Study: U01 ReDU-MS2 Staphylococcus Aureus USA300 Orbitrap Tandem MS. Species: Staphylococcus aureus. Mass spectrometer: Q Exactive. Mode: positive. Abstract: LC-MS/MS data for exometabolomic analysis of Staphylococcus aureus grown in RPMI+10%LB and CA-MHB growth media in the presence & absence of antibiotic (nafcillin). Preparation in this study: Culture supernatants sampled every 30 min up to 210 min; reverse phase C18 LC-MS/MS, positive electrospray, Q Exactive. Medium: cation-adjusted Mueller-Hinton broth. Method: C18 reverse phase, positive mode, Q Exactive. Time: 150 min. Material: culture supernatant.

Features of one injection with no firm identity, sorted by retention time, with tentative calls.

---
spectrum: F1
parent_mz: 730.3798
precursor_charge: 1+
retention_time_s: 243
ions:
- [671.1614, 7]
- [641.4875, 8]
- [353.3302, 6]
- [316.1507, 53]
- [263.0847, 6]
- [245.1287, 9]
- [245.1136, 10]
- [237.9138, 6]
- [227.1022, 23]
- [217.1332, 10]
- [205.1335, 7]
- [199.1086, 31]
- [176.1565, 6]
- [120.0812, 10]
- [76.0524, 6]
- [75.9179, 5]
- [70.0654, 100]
Likely formula C35H51N7O10 ([M+H]+, ion C35H52N7O10+). A better scan would help confirm this. Confidence 0.85.
Structure candidates for C35H51N7O10 [M+H]+, most likely first: CC(C)CC(NC(=O)CN)C(=O)NC(C)C(=O)N1CCCC1C(=O)NC(Cc1ccccc1)C(=O)N1CCCC1C(=O)NC(CCC(=O)O)C(=O)O (in silico) (12%) | something else (88%)
Assigned peaks: 316.1507 C13H22N3O6+ | 263.0847 C4H15N4O9+ | 245.1287 C14H17N2O2+ | 245.1136 C10H17N2O5+ | 227.1022 C10H15N2O4+ | 217.1332 C13H17N2O+ | 205.1335 C12H17N2O+ | 199.1086 C9H15N2O3+ | 120.0812 C8H10N+ | 70.0654 C4H8N+

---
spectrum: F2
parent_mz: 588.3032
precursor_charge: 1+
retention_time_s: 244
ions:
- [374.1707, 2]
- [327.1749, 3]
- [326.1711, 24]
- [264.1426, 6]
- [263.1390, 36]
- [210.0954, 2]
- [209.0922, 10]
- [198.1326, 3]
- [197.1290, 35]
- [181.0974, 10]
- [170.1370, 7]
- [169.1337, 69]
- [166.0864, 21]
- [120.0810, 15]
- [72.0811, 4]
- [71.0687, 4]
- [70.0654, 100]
Tentatively CC(C)C(NC(=O)C1CCCN1)C(=O)NC(CCC(=O)O)C(=O)N1CCCC1C(=O)NC(Cc1ccccc1)C(=O)O or a related isomer (C29H41N5O8, [M+H]+). Confidence 0.52.
Structure candidates for C29H41N5O8 [M+H]+, most likely first: CC(C)C(NC(=O)C1CCCN1)C(=O)NC(CCC(=O)O)C(=O)N1CCCC1C(=O)NC(Cc1ccccc1)C(=O)O (39%) | CC(C)C(N)C(=O)N1CCCC1C(=O)NC(CCC(=O)O)C(=O)N1CCCC1C(=O)NC(Cc1ccccc1)C(=O)O (in silico) (6%) | something else (55%)
Assigned peaks: 326.1711 C15H24N3O5+ | 263.1390 C14H19N2O3+ | 209.0922 C10H13N2O3+ | 197.1290 C10H17N2O2+ | 181.0974 C9H13N2O2+ | 169.1337 C9H17N2O+ | 166.0864 C9H12NO2+ | 120.0810 C8H10N+ | 70.0654 C4H8N+

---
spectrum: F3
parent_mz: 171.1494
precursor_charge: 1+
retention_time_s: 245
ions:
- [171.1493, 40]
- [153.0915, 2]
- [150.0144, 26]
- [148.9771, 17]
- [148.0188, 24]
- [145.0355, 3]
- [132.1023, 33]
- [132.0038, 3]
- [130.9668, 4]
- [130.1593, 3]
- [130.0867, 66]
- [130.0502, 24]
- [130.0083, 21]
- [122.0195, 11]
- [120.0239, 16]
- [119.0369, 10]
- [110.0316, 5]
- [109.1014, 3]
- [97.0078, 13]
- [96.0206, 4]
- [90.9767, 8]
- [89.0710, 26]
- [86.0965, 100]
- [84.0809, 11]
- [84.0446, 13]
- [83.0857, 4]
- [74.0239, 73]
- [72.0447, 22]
Ion formula probably C9H19N2O+. Possibly formed in the source. Some main peaks are unassigned, so the spectrum may be mixed.

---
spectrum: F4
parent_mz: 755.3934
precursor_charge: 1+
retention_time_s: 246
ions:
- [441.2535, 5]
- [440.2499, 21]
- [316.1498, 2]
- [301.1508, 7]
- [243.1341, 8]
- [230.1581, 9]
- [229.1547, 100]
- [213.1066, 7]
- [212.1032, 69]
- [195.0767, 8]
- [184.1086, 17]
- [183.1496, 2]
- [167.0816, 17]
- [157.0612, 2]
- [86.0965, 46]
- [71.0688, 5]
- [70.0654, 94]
Likely formula C33H54N8O12 ([M+H]+, ion C33H55N8O12+). Confidence 0.88.
Assigned peaks: 243.1341 C11H19N2O4+ | 229.1547 C11H21N2O3+ | 212.1032 C9H14N3O3+ | 195.0767 C9H11N2O3+ | 184.1086 C8H14N3O2+ | 167.0816 C8H11N2O2+ | 86.0965 C5H12N+ | 70.0654 C4H8N+

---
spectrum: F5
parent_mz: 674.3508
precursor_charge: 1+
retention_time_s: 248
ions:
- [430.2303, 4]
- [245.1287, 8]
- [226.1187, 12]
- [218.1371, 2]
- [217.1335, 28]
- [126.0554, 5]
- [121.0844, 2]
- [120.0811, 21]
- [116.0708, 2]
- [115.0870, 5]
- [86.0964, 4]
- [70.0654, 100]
Tentatively CC(C)C(NC(=O)C(CO)NC(=O)C(CCC(N)=O)NC(=O)C1CCCN1C(=O)C1CCCN1C(=O)C(N)Cc1ccccc1)C(=O)O or a related isomer (C32H47N7O9, [M+H]+). Confidence 0.70.
Structure candidates for C32H47N7O9 [M+H]+, most likely first: CC(C)C(NC(=O)C(CO)NC(=O)C(CCC(N)=O)NC(=O)C1CCCN1C(=O)C1CCCN1C(=O)C(N)Cc1ccccc1)C(=O)O (70%) | something else (30%)
Assigned peaks: 430.2303 C18H32N5O7+ | 245.1287 C14H17N2O2+ | 226.1187 C10H16N3O3+ | 217.1335 C13H17N2O+ | 126.0554 C6H8NO2+ | 120.0811 C8H10N+ | 115.0870 C5H11N2O+ | 86.0964 C5H12N+ | 70.0654 C4H8N+

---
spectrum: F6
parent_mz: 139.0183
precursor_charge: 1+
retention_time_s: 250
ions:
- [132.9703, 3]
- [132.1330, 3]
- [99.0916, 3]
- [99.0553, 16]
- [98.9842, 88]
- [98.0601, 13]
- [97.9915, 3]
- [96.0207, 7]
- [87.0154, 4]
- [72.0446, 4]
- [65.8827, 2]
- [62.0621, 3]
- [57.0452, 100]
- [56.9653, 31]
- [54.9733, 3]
Small ions: 57.0452 C2H5N2+.

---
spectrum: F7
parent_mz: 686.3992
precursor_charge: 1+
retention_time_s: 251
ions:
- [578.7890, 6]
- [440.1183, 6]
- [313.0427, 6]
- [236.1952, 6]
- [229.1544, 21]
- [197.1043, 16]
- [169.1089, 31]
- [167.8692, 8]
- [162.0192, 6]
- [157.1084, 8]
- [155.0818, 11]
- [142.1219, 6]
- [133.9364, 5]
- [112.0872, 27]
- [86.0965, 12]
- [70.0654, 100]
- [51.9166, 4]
Tentatively CCC(C)C(NC(=O)C1CCCN1C(=O)C(Cc1ccccc1)NC(=O)C1CCCN1C(=O)CNC(=O)C(N)CCCNC(=N)N)C(=O)O or a related isomer (C33H51N9O7, [M+H]+). Confidence 0.56.
Structure candidates for C33H51N9O7 [M+H]+, most likely first: CCC(C)C(NC(=O)C1CCCN1C(=O)C(Cc1ccccc1)NC(=O)C1CCCN1C(=O)CNC(=O)C(N)CCCNC(=N)N)C(=O)O (56%) | something else (44%)
Assigned peaks: 229.1544 C11H21N2O3+ | 197.1043 C8H13N4O2+ | 169.1089 C7H13N4O+ | 157.1084 C6H13N4O+ | 155.0818 C7H11N2O2+ | 112.0872 C5H10N3+ | 86.0965 C5H12N+ | 70.0654 C4H8N+

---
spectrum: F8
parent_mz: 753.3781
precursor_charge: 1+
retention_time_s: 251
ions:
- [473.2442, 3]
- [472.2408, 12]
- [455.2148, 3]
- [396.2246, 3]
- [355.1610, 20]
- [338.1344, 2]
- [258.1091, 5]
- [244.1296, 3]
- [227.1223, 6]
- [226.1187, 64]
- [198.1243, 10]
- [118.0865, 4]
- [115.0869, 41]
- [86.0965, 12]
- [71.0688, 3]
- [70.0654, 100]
Likely formula C33H52N8O12 ([M+H]+, ion C33H53N8O12+). Confidence 0.78.
Structure candidates for C33H52N8O12 [M+H]+, most likely first: CC(C)CC(NC(=O)CNC(=O)C1CCC(=O)N1)C(=O)N1CCCC1C(=O)NC(CCC(N)=O)C(=O)NC(CCC(=O)O)C(=O)NC(C(=O)O)C(C)C (in silico) (6%) | CCC(C)C(NC(=O)CNC(=O)C1CCC(=O)N1)C(=O)N1CCCC1C(=O)NC(CCC(N)=O)C(=O)NC(CCC(=O)O)C(=O)NC(C(=O)O)C(C)C (in silico) (4%) | something else (90%)
Assigned peaks: 258.1091 C10H16N3O5+ | 226.1187 C10H16N3O3+ | 198.1243 C9H16N3O2+ | 118.0865 C5H12NO2+ | 115.0869 C5H11N2O+ | 86.0965 C5H12N+ | 70.0654 C4H8N+

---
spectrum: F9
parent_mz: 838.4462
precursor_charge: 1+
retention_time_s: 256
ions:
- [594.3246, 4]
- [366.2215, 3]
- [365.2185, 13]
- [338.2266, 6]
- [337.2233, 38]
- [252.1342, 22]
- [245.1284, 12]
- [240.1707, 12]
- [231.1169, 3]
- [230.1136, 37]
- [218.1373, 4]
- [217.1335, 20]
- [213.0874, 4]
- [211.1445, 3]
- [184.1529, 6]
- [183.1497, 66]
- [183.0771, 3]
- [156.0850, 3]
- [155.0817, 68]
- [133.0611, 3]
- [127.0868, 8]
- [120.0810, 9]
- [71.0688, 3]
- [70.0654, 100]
Tentatively CCC(C)C(NC(=O)C1CCCN1C(=O)CNC(=O)C1CCCN1C(=O)C(Cc1ccccc1)NC(=O)C1CCCN1)C(=O)N1CCCC1C(=O)NC(CC(N)=O)C(=O)O or a related isomer (C41H59N9O10, [M+H]+). Confidence 0.51.
Structure candidates for C41H59N9O10 [M+H]+, most likely first: CCC(C)C(NC(=O)C1CCCN1C(=O)CNC(=O)C1CCCN1C(=O)C(Cc1ccccc1)NC(=O)C1CCCN1)C(=O)N1CCCC1C(=O)NC(CC(N)=O)C(=O)O (42%) | CC(C)CC(NC(=O)C1CCCN1C(=O)CNC(=O)C1CCCN1C(=O)C(Cc1ccccc1)NC(=O)C1CCCN1)C(=O)N1CCCC1C(=O)NC(CC(N)=O)C(=O)O (in silico) (3%) | something else (55%)
Assigned peaks: 252.1342 C12H18N3O3+ | 245.1284 C14H17N2O2+ | 240.1707 C12H22N3O2+ | 230.1136 C9H16N3O4+ | 217.1335 C13H17N2O+ | 213.0874 C9H13N2O4+ | 183.1497 C10H19N2O+ | 155.0817 C7H11N2O2+ | 127.0868 C6H11N2O+ | 120.0810 C8H10N+ | 70.0654 C4H8N+

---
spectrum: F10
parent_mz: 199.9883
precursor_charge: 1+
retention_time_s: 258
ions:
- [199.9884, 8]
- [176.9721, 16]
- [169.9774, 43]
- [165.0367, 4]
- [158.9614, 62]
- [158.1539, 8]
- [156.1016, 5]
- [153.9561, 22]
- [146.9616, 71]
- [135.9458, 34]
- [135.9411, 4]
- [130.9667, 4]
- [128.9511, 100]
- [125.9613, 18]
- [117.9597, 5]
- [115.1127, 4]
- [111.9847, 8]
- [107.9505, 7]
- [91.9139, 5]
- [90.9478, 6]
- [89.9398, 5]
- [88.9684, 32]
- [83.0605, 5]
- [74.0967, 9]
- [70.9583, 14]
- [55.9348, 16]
Likely inorganic or metal-containing ion. Confidence 0.80.

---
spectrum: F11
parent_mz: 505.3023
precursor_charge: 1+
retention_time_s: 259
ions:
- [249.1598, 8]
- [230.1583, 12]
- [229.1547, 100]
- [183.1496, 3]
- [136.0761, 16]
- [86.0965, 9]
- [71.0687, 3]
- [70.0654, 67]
Tentatively CCC(C)C(NC(=O)C1CCCN1C(=O)C(NC(=O)C(N)Cc1ccc(O)cc1)C(C)CC)C(=O)O or a related isomer (C26H40N4O6, [M+H]+). Confidence 0.53.
Assigned peaks: 249.1598 C14H21N2O2+ | 229.1547 C11H21N2O3+ | 136.0761 C8H10NO+ | 86.0965 C5H12N+ | 70.0654 C4H8N+

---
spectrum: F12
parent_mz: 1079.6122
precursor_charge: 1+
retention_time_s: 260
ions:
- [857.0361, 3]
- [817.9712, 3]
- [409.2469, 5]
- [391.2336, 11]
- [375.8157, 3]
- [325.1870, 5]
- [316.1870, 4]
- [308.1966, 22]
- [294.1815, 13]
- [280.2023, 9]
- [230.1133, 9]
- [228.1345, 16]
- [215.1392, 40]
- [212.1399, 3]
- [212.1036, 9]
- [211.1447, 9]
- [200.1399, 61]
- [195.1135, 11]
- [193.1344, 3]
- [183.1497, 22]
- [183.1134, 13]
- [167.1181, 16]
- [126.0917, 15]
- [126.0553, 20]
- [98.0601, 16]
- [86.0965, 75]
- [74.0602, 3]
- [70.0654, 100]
Tentatively CCC(C)C(NC(=O)C(N)CC(N)=O)C(=O)N1CCCC1C(=O)N1CCCC1C(=O)NC(CC(C)C)C(=O)NC(C(=O)NC(CCC(N)=O)C(=O)NC(C(=O)N1CCCC1C(=O)NC(C(=O)O)C(C)C)C(C)O)C(C)O or a related isomer (C49H82N12O15, [M+H]+). Confidence 0.52.
Structure candidates for C49H82N12O15 [M+H]+, most likely first: CCC(C)C(NC(=O)C(N)CC(N)=O)C(=O)N1CCCC1C(=O)N1CCCC1C(=O)NC(CC(C)C)C(=O)NC(C(=O)NC(CCC(N)=O)C(=O)NC(C(=O)N1CCCC1C(=O)NC(C(=O)O)C(C)C)C(C)O)C(C)O (25%) | something else (75%)
Assigned peaks: 316.1870 C14H26N3O5+ | 308.1966 C16H26N3O3+ | 294.1815 C15H24N3O3+ | 280.2023 C15H26N3O2+ | 230.1133 C9H16N3O4+ | 228.1345 C10H18N3O3+ | 215.1392 C10H19N2O3+ | 212.1036 C9H14N3O3+ | 211.1447 C11H19N2O2+ | 200.1399 C9H18N3O2+ | 195.1135 C10H15N2O2+ | 183.1497 C10H19N2O+ | 183.1134 C9H15N2O2+ | 167.1181 C9H15N2O+ | 126.0917 C7H12NO+ | 126.0553 C6H8NO2+ | 98.0601 C5H8NO+ | 86.0965 C5H12N+ | 70.0654 C4H8N+

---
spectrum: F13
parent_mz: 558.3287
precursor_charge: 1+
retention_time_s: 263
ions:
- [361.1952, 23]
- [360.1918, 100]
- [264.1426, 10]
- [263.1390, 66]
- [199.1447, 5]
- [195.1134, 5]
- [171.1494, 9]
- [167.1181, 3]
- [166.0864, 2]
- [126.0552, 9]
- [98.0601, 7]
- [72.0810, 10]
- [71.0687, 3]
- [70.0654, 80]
[M+H]+ of C29H43N5O6; probably CC(C)C(N)C(=O)NC(C(=O)N1CCCC1C(=O)N1CCCC1C(=O)NC(Cc1ccccc1)C(=O)O)C(C)C or a near isomer. Confidence 0.79.
Structure candidates for C29H43N5O6 [M+H]+, most likely first: CC(C)C(N)C(=O)NC(C(=O)N1CCCC1C(=O)N1CCCC1C(=O)NC(Cc1ccccc1)C(=O)O)C(C)C (79%) | something else (21%)
Assigned peaks: 360.1918 C19H26N3O4+ | 263.1390 C14H19N2O3+ | 199.1447 C10H19N2O2+ | 195.1134 C10H15N2O2+ | 171.1494 C9H19N2O+ | 126.0552 C6H8NO2+ | 98.0601 C5H8NO+ | 72.0810 C4H10N+ | 70.0654 C4H8N+

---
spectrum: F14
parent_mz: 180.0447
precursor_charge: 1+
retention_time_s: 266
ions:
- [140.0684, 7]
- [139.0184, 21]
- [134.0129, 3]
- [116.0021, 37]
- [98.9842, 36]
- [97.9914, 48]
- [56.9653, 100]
Probably not a sample metabolite as such: calcium adduct ion, CaC6H10N3O+. Confidence 0.73.

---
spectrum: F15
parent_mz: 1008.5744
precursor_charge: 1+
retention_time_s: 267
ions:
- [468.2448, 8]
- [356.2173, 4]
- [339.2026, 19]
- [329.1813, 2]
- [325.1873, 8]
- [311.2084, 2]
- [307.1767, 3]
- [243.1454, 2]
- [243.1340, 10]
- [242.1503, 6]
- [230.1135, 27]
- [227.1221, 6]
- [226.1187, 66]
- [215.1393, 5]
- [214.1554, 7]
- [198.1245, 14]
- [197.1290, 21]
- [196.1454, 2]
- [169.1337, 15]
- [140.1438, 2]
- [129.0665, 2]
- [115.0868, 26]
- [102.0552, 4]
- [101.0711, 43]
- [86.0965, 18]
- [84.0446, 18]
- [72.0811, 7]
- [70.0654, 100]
Ion formula probably C46H78N11O14+. Confidence 0.89.
Assigned peaks: 243.1340 C11H19N2O4+ | 242.1503 C11H20N3O3+ | 230.1135 C9H16N3O4+ | 226.1187 C10H16N3O3+ | 215.1393 C10H19N2O3+ | 214.1554 C10H20N3O2+ | 198.1245 C9H16N3O2+ | 197.1290 C10H17N2O2+ | 169.1337 C9H17N2O+ | 115.0868 C5H11N2O+ | 102.0552 C4H8NO2+ | 101.0711 C4H9N2O+ | 86.0965 C5H12N+ | 84.0446 C4H6NO+ | 72.0811 C4H10N+ | 70.0654 C4H8N+

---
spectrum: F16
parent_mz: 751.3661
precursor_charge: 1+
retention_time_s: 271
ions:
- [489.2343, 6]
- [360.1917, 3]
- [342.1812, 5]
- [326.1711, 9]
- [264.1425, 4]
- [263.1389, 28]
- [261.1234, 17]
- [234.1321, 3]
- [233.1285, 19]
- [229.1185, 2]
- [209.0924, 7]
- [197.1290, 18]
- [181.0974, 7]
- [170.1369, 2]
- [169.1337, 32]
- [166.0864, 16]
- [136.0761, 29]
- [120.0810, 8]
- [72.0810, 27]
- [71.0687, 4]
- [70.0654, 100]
Tentatively CC(C)C(NC(=O)C1CCCN1C(=O)C(N)Cc1ccc(O)cc1)C(=O)NC(CCC(=O)O)C(=O)N1CCCC1C(=O)NC(Cc1ccccc1)C(=O)O or a related isomer (C38H50N6O10, [M+H]+). Likely class: Carboxylic acids and derivatives. Confidence 0.63.
Structure candidates for C38H50N6O10 [M+H]+, most likely first: CC(C)C(NC(=O)C1CCCN1C(=O)C(N)Cc1ccc(O)cc1)C(=O)NC(CCC(=O)O)C(=O)N1CCCC1C(=O)NC(Cc1ccccc1)C(=O)O (63%) | something else (37%)
Assigned peaks: 489.2343 C24H33N4O7+ | 342.1812 C19H24N3O3+ | 326.1711 C15H24N3O5+ | 263.1389 C14H19N2O3+ | 261.1234 C14H17N2O3+ | 233.1285 C13H17N2O2+ | 209.0924 C10H13N2O3+ | 197.1290 C10H17N2O2+ | 181.0974 C9H13N2O2+ | 169.1337 C9H17N2O+ | 166.0864 C9H12NO2+ | 136.0761 C8H10NO+ | 120.0810 C8H10N+ | 72.0810 C4H10N+ | 70.0654 C4H8N+

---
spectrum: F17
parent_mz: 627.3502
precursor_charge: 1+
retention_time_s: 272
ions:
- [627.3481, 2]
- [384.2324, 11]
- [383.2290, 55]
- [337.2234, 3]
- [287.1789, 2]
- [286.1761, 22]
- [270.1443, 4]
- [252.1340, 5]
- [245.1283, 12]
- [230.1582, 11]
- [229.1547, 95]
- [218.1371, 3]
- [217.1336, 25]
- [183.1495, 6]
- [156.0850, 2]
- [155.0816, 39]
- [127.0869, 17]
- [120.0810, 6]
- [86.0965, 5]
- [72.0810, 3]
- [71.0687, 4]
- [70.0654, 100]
[M+H]+ of C32H46N6O7; probably Isoleucine, L-prolyl-phenylalanyl-prolylglycyl-prolyl-, CCC(C)C(NC(=O)C1CCCN1C(=O)CNC(=O)C1CCCN1C(=O)C(Cc1ccccc1)NC(=O)C1CCCN1)C(=O)O or a near isomer. Likely class: Polypeptides. Confidence 0.74.
Structure candidates for C32H46N6O7 [M+H]+, most likely first: Isoleucine, L-prolyl-phenylalanyl-prolylglycyl-prolyl-, CCC(C)C(NC(=O)C1CCCN1C(=O)CNC(=O)C1CCCN1C(=O)C(Cc1ccccc1)NC(=O)C1CCCN1)C(=O)O (74%) | something else (26%)
Assigned peaks: 627.3481 C32H47N6O7+ (precursor) | 383.2290 C18H31N4O5+ | 286.1761 C13H24N3O4+ | 252.1340 C12H18N3O3+ | 245.1283 C14H17N2O2+ | 229.1547 C11H21N2O3+ | 217.1336 C13H17N2O+ | 183.1495 C10H19N2O+ | 155.0816 C7H11N2O2+ | 127.0869 C6H11N2O+ | 120.0810 C8H10N+ | 86.0965 C5H12N+ | 70.0654 C4H8N+

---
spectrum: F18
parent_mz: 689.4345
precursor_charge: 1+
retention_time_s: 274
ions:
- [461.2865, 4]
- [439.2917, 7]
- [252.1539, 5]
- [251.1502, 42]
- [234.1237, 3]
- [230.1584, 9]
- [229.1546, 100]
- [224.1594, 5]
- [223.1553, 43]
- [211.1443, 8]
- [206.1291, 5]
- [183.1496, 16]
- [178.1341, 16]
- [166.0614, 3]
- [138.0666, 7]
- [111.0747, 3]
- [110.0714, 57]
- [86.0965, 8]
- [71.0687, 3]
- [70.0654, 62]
Tentatively CC(C)CC(NC(=O)C1CCCN1C(=O)C(CC(C)C)NC(=O)C1CCCN1C(=O)C(CC(C)C)NC(=O)C(N)Cc1cnc[nH]1)C(=O)O or a related isomer (C34H56N8O7, [M+H]+). Confidence 0.51.
Structure candidates for C34H56N8O7 [M+H]+, most likely first: CC(C)CC(NC(=O)C1CCCN1C(=O)C(CC(C)C)NC(=O)C1CCCN1C(=O)C(CC(C)C)NC(=O)C(N)Cc1cnc[nH]1)C(=O)O (31%) | CC(C)CC(N)C(=O)NC(Cc1cnc[nH]1)C(=O)NC(CC(C)C)C(=O)N1CCCC1C(=O)NC(CC(C)C)C(=O)N1CCCC1C(=O)O (4%) | something else (65%)
Assigned peaks: 461.2865 C23H37N6O4+ | 439.2917 C22H39N4O5+ | 229.1546 C11H21N2O3+ | 211.1443 C11H19N2O2+ | 206.1291 C11H16N3O+ | 183.1496 C10H19N2O+ | 178.1341 C10H16N3+ | 138.0666 C6H8N3O+ | 110.0714 C5H8N3+ | 86.0965 C5H12N+ | 70.0654 C4H8N+

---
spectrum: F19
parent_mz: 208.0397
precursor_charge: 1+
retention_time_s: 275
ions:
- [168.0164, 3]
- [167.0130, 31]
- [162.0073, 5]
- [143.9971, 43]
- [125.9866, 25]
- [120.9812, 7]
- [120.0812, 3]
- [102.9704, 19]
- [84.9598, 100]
Probably not a sample metabolite as such: calcium adduct ion, CaC7H10N3O2+. Confidence 0.60.
